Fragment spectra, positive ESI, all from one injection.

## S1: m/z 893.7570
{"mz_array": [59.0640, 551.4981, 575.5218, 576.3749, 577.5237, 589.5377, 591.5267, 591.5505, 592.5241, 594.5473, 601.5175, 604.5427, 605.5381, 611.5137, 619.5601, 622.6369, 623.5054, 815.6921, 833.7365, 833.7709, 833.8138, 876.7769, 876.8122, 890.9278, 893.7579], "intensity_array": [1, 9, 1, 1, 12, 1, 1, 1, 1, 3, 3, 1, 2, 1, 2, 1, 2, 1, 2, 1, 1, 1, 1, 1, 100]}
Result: Ion formula C56H102NaO6+; adduct and structure open. This ion alone may not settle the call. Eluted at 634 s.

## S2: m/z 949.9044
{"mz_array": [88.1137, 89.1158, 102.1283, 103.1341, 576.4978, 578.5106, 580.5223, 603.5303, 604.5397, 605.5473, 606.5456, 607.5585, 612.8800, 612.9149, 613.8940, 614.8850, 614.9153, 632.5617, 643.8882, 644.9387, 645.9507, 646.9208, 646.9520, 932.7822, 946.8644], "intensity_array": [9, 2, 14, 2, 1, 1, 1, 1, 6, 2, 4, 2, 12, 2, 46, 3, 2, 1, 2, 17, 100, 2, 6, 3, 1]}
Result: Ion formula probably C60H118NO6+. What was isolated is the M+1 isotope of that ion. Eluted at 639 s.

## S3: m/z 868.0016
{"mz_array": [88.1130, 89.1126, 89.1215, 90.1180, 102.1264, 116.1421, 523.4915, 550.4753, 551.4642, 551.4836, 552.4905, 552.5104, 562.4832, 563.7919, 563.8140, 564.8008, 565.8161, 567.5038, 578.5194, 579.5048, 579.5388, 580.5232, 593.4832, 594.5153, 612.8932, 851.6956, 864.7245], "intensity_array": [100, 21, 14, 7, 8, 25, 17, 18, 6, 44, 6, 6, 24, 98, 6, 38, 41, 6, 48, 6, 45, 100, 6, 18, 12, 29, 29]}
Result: Fragments with one fitting formula: 116.1421 C7H18N+, 102.1264 C6H16N+, 88.1130 C5H14N+. No confident formula. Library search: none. Eluted at 603 s.

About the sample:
Organism listed for the study: Homo sapiens
Study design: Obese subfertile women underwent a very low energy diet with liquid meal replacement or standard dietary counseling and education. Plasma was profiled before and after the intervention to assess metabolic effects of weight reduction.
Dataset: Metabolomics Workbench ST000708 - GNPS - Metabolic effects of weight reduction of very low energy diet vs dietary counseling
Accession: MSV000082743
